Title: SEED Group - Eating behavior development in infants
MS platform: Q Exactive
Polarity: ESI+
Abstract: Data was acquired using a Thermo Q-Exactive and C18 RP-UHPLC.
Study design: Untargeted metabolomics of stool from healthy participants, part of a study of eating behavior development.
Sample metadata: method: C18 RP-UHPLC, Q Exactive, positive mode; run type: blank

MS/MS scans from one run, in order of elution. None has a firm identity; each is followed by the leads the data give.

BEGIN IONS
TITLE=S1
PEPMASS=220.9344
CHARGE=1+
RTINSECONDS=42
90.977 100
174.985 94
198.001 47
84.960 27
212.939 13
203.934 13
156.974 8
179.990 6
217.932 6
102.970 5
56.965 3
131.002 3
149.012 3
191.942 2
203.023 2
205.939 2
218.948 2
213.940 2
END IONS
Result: Likely inorganic or metal-containing ion.

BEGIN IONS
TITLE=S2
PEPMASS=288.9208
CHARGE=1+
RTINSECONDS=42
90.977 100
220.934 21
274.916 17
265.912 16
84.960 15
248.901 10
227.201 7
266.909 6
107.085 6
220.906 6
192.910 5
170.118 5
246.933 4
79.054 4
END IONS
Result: Likely inorganic or metal-containing ion.

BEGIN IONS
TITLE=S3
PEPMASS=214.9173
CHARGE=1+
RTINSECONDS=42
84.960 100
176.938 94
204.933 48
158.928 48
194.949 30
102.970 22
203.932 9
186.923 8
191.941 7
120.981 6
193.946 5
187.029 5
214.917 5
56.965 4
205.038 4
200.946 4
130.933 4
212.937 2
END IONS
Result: Likely inorganic or metal-containing ion.

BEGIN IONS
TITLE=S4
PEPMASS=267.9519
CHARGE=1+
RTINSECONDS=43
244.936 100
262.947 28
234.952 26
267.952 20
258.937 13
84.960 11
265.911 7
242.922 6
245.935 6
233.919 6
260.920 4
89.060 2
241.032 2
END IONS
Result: Likely inorganic or metal-containing ion.

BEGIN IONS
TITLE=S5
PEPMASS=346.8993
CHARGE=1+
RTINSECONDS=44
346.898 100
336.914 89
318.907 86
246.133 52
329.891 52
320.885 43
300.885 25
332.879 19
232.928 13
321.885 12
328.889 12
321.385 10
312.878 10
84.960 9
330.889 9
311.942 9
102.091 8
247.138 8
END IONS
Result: Likely inorganic or metal-containing ion.

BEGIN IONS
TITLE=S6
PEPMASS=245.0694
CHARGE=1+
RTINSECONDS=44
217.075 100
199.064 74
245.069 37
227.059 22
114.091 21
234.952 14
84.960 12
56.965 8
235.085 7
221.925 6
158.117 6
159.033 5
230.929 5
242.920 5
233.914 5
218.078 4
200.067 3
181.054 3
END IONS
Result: Likely metal adduct ion.

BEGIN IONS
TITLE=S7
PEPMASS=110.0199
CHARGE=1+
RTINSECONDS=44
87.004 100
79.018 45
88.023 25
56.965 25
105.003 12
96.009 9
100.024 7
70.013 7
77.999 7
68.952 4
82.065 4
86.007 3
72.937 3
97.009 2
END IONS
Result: Likely magnesium adduct ion: MgC2H4N3O+. This scan alone may not settle the call.

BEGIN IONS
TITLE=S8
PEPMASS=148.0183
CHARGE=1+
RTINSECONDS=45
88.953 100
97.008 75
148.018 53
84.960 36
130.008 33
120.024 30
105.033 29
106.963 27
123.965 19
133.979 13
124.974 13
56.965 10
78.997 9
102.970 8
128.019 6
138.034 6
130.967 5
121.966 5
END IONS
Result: Precursor loses H2O to 130.008, CO to 120.024.

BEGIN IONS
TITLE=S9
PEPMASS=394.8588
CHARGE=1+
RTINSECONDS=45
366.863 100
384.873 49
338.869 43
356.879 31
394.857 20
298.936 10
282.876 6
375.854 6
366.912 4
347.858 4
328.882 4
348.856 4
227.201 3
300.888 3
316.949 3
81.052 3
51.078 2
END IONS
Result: Likely inorganic or metal-containing ion.

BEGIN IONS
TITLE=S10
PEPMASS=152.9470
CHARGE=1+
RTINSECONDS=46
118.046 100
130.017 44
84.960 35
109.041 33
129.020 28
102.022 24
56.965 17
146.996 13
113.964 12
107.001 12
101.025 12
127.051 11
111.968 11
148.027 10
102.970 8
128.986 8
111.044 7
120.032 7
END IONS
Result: Not annotated.

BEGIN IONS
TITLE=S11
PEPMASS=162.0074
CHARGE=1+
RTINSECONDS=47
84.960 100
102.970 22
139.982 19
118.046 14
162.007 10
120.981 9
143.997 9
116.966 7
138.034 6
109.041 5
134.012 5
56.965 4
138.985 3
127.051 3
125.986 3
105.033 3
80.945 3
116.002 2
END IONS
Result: Likely magnesium adduct ion: MgC3H8NO3S+.

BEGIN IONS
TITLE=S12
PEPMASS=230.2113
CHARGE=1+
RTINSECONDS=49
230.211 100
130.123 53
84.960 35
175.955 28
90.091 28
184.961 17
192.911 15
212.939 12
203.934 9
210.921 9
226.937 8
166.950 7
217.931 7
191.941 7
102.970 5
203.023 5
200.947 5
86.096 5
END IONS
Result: C13H28NO2+; most likely C13H27NO2 as [M+H]+. No structure assigned.

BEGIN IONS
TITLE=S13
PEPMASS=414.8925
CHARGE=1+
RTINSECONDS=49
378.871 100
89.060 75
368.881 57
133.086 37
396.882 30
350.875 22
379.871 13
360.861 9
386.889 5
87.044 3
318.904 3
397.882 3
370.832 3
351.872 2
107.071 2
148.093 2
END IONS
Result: Likely inorganic or metal-containing ion.

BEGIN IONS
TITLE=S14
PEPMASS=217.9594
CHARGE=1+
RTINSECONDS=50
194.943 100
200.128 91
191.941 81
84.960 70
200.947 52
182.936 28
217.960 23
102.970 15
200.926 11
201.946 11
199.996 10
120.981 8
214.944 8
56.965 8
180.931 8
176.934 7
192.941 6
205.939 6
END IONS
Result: Likely inorganic or metal-containing ion.

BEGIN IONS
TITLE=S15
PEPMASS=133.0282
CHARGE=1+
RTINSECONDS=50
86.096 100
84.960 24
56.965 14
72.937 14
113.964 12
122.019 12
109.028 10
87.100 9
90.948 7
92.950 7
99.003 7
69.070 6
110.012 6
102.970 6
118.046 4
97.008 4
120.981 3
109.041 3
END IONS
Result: No confident match or formula.
